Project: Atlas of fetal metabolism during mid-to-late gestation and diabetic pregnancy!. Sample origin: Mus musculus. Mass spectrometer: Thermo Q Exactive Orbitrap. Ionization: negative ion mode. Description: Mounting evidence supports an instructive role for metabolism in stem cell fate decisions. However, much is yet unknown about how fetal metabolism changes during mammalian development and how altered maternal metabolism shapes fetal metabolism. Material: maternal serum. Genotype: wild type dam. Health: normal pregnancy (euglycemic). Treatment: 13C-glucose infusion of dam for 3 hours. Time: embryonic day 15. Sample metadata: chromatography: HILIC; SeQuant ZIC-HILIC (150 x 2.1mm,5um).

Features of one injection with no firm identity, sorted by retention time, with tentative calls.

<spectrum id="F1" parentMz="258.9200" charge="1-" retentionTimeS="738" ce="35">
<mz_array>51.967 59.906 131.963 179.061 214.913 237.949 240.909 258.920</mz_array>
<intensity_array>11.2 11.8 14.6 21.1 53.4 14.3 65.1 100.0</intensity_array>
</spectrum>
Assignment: Reads as inorganic or metal-containing ion.

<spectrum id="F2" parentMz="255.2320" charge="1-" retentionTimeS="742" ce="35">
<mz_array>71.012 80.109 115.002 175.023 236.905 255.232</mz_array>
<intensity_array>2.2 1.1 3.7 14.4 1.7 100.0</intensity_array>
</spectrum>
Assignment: Best ion formula, uncertain: C16H31O2-. A better scan would help confirm this.

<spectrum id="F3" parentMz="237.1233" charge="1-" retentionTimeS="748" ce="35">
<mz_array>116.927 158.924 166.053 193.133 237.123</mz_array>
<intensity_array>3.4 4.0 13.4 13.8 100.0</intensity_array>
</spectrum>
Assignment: Neutral losses: CO2 to 193.133. Best ion formula, uncertain: C12H17N2O3-. A better scan would help confirm this.

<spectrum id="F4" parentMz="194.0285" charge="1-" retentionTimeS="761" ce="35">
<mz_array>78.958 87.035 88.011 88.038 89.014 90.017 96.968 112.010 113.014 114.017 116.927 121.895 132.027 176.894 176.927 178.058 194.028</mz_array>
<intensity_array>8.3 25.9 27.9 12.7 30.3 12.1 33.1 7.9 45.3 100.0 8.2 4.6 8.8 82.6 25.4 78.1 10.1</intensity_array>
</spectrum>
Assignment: Reads as inorganic or metal-containing ion. A better scan would help confirm this.

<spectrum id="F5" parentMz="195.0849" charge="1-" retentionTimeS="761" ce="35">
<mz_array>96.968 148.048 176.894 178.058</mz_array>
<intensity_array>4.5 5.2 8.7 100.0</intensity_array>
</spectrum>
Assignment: Neutral losses: NH3 to 178.058. Best ion formula, uncertain: C6H12N4NaO2-. Another ion of the same compound would help confirm this.

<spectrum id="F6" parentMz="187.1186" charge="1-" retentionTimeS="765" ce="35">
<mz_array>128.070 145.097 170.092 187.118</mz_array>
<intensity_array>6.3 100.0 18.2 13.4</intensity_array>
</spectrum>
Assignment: Neutral losses: NH3 to 170.092. [M-H]- of C7H16N4O2; best candidate, uncertain: Homoarginine, N=C(N)NCCCCC(N)C(=O)O. Much of the strong signal is not assigned to this ion.

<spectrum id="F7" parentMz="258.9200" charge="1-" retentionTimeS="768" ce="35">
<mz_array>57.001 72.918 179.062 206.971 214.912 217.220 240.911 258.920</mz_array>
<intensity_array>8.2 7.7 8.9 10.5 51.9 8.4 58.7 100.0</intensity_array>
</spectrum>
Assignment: Reads as inorganic or metal-containing ion.

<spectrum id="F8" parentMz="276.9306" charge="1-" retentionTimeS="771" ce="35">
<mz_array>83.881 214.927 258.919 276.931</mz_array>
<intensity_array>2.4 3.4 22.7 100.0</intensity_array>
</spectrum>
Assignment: Reads as inorganic or metal-containing ion. A better scan would help confirm this.

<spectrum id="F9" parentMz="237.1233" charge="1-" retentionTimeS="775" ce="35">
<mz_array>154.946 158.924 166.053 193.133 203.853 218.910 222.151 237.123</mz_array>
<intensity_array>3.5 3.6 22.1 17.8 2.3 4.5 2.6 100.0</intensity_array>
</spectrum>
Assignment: Best ion formula, uncertain: C12H17N2O3-. A better scan would help confirm this.

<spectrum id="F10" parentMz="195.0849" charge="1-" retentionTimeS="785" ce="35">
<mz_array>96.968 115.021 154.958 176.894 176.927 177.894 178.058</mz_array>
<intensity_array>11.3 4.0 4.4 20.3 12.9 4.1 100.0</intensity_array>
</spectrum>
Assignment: Neutral losses: NH3 to 178.058. Best ion formula, uncertain: C6H12N4NaO2-. Another ion of the same compound would help confirm this.

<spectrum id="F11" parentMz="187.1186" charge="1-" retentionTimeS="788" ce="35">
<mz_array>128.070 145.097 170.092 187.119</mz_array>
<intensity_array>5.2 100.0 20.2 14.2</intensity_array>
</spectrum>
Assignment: Neutral losses: NH3 to 170.092. [M-H]- of C7H16N4O2; best candidate, uncertain: Homoarginine, N=C(N)NCCCCC(N)C(=O)O. Much of the strong signal is not assigned to this ion.

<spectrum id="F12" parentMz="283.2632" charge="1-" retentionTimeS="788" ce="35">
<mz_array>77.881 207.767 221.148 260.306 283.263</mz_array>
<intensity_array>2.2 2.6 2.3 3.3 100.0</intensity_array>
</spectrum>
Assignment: Composition C18H35O2-; not identified further.

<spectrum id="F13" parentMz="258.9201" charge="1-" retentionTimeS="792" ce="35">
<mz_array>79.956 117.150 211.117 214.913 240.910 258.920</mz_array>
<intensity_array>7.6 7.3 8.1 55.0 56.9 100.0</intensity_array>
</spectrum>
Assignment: Reads as inorganic or metal-containing ion.

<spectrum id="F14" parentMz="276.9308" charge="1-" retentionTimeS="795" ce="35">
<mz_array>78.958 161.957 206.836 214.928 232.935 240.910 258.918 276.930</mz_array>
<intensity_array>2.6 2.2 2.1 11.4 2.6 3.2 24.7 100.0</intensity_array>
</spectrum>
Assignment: Reads as inorganic or metal-containing ion.

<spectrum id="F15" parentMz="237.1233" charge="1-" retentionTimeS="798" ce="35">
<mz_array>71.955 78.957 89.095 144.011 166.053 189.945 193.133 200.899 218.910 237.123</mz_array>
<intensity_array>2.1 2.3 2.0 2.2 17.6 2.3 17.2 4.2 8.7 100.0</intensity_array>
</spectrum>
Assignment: Best ion formula, uncertain: C12H17N2O3-. A better scan would help confirm this.

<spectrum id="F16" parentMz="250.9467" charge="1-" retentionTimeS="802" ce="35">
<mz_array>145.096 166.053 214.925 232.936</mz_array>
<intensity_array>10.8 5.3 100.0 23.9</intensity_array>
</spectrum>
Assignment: Reads as inorganic or metal-containing ion.

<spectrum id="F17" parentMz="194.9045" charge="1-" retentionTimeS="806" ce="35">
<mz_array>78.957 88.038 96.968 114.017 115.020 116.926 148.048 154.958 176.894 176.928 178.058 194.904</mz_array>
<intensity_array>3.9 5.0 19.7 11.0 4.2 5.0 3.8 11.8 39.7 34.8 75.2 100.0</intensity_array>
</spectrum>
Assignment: Reads as inorganic or metal-containing ion. The spectrum may be mixed.

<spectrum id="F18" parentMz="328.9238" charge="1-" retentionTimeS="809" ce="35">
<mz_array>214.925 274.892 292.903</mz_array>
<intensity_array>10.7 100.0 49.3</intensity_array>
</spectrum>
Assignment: Reads as inorganic or metal-containing ion.

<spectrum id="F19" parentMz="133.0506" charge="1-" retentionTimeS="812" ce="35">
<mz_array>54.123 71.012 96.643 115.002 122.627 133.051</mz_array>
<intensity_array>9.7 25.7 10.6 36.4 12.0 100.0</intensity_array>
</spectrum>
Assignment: Best ion formula, uncertain: C5H9O4-. A better scan would help confirm this.
